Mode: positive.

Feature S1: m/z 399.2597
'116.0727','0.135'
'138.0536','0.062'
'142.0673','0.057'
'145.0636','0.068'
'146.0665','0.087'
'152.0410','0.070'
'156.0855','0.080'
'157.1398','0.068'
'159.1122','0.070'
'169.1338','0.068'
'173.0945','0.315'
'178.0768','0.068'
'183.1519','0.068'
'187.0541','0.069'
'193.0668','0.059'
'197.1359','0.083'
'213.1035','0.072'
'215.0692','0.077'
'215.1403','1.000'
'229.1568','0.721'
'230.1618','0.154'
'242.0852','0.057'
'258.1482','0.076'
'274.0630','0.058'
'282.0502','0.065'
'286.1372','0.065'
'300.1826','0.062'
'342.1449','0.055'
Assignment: Small ions: 116.0727 C5H10NO2+. tR 152 s.

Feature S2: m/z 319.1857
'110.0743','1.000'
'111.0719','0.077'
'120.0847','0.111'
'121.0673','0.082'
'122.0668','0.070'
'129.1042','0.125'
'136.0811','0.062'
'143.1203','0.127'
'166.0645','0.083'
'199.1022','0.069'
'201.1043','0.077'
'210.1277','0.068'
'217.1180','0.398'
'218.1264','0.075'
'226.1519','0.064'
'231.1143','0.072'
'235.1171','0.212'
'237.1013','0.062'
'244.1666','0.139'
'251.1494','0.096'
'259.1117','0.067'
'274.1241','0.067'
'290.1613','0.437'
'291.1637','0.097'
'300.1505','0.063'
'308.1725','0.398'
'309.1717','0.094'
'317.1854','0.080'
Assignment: Tentative formulas, best first: C14H27N2O6+ (score 0.23, explains 66%). Small ions: 143.1203 C7H15N2O+. tR 194 s.

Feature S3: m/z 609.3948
'169.1323','0.265'
'187.1086','1.000' C8H15N2O3+
'188.1102','0.047'
'197.1288','0.089' C10H17N2O2+
'198.1375','0.034'
'199.1783','0.168'
'211.1464','0.071' C11H19N2O2+
'227.1768','0.251' C12H23N2O2+
'229.1588','0.031'
'310.2049','0.042'
'324.2278','0.130'
'325.2337','0.042'
'383.2288','0.055'
'423.2897','0.041'
Assignment: [M+H]+ of C30H52N6O7; a weak lead is CCC(C)C(N)C(=O)NC(CC(C)C)C(=O)N1CCCC1C(=O)NC(C(=O)N1CCCC1C(=O)NC(C)C(=O)O)C(C)C or something close to it. Class: Polypeptides. tR 207 s.
Ranked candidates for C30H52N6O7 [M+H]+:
CCC(C)C(N)C(=O)NC(CC(C)C)C(=O)N1CCCC1C(=O)NC(C(=O)N1CCCC1C(=O)NC(C)C(=O)O)C(C)C (0.17)
CC(C)CC(N)C(=O)NC(CC(C)C)C(=O)N1CCCC1C(=O)NC(C(=O)N1CCCC1C(=O)NC(C)C(=O)O)C(C)C (in silico) (0.03)
other (0.80)

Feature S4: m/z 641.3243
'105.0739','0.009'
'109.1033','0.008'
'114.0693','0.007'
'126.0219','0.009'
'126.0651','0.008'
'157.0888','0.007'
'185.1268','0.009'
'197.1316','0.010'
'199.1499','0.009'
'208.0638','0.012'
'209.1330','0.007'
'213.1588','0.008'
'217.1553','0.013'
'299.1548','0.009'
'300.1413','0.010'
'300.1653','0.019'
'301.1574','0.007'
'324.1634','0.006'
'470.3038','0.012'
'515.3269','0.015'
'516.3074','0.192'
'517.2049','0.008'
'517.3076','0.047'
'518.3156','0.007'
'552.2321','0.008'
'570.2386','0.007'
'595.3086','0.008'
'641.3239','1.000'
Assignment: Unknown. tR 234 s.

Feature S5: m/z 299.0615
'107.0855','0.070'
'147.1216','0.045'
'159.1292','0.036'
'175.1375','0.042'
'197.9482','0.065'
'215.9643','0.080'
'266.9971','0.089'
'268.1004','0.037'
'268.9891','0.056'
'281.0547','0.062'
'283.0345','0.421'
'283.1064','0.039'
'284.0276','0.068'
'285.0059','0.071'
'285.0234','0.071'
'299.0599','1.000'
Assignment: Tentative formulas, best first: C8H16N2O8P+ (score 0.27, explains 29%); C10H11N4O7+ (score 0.20, explains 29%). Mass differences fit H2O to 281.0547. tR 279 s.

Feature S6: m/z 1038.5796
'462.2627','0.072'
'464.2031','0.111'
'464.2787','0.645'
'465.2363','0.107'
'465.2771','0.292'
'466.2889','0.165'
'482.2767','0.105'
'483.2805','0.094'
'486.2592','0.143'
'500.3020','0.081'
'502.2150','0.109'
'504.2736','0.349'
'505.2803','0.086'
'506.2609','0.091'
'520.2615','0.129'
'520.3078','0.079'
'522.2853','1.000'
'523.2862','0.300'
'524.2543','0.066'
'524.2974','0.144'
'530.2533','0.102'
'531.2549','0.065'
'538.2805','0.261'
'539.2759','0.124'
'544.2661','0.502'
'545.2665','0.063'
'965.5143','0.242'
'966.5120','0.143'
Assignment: Ion formula probably C52H93O16S2+. The selected precursor is its M+1 isotope peak. tR 285 s.

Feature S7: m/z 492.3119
'105.0700','0.130' C8H9+
'117.0752','0.094'
'119.0525','0.118'
'119.0887','0.097'
'121.1010','0.122' C9H13+
'123.0442','0.183' C7H7O2+
'129.0705','0.100' C10H9+
'131.0852','0.094' C10H11+
'133.0882','0.088'
'136.0776','1.000' C8H10NO+
'137.0616','0.093' C8H9O2+
'143.0882','0.152' C11H11+
'145.1031','0.099' C11H13+
'147.0435','0.113' C9H7O2+
'155.0114','0.167'
'159.1167','0.115' C12H15+
'165.0574','0.489' C9H9O3+
'171.1067','0.093'
'181.1046','0.085'
'182.0841','0.450' C9H12NO3+
'184.0717','0.172'
'209.1276','0.094'
'213.1589','0.130'
'320.3288','0.465'
'321.3285','0.200'
'338.3362','0.160'
'339.2822','0.101'
'490.2775','0.148'
Assignment: Ion formula probably C31H42NO4+. Class: Carboxylic acids and derivatives. tR 400 s.

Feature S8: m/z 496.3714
'95.0552','0.117'
'98.9849','0.203' H4O4P+
'104.0900','0.153'
'104.1069','0.120' C5H14NO+
'105.0768','0.117'
'124.9992','0.181' C2H6O4P+
'125.9980','0.078'
'126.0209','0.057' C5H4NO3+
'136.0781','0.409' C8H10NO+
'136.1100','0.074'
'143.0905','0.060'
'148.0085','0.057'
'155.0974','0.070'
'158.9669','0.058'
'159.1228','0.060'
'164.0955','0.061'
'165.0563','0.094' C9H9O3+
'173.0211','0.100' C3H10O6P+
'182.0828','0.165' C9H12NO3+
'184.0744','1.000' C5H15NO4P+
'185.0746','0.061'
'199.1488','0.065' C15H19+
'201.1670','0.104' C15H21+
'217.1647','0.056'
'313.2779','0.117' C19H37O3+ (loss of C6H18NO3P)
'355.3436','0.056'
'366.3285','0.060'
'371.1400','0.056'
Assignment: Ion formula probably C25H55NO6P+. tR 422 s.

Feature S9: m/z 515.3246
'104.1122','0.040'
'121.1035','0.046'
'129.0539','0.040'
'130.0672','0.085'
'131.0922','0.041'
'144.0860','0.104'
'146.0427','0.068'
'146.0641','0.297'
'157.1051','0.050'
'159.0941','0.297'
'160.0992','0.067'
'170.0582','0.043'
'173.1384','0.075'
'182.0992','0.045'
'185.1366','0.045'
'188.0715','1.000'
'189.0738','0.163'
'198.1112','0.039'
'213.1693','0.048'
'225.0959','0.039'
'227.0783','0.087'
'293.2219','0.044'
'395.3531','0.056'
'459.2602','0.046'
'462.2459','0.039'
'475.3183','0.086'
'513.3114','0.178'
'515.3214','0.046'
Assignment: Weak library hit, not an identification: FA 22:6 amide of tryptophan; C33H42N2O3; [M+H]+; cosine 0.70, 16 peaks. tR 424 s.

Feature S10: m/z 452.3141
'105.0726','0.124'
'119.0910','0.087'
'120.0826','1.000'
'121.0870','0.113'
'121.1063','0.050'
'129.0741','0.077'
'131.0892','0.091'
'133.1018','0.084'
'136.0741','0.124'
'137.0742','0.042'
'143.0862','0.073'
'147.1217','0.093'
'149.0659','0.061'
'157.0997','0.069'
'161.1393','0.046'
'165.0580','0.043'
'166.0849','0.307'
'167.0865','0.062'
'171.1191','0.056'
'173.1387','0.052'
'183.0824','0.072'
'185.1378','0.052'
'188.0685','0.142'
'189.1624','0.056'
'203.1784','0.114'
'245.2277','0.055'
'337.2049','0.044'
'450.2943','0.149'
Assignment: Composition C29H42NO3+; not identified further. A better scan would help confirm this. tR 437 s.

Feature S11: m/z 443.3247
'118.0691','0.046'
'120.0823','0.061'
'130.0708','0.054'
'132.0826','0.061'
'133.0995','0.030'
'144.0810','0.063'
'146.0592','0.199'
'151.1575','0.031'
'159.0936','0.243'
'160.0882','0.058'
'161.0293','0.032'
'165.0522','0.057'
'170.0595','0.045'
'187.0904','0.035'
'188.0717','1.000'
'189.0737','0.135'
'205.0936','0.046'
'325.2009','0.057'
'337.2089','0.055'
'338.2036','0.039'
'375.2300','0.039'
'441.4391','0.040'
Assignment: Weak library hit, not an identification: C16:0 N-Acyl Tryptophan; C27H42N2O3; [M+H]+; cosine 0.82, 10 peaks. Small ions: 120.0823 C8H10N+. tR 438 s.

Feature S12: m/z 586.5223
'121.0970','0.054'
'135.1239','0.053'
'158.9583','0.046'
'176.0353','0.060'
'176.0658','0.050'
'184.8858','0.052'
'190.9195','0.046'
'200.9513','0.133'
'216.9278','0.137'
'217.0505','0.053'
'264.2073','0.044'
'264.2683','1.000' C18H34N+
'265.2720','0.176'
'282.2222','0.059' C20H28N+
'282.2740','0.240'
'283.2842','0.084'
'328.2607','0.052'
Assignment: C38H68NO3+; most likely C38H67NO3 as [M+H]+. No structure assigned. A better scan would help confirm this. tR 542 s.

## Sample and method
Source given for the study: animalia
Acquired on: maXis
Preparation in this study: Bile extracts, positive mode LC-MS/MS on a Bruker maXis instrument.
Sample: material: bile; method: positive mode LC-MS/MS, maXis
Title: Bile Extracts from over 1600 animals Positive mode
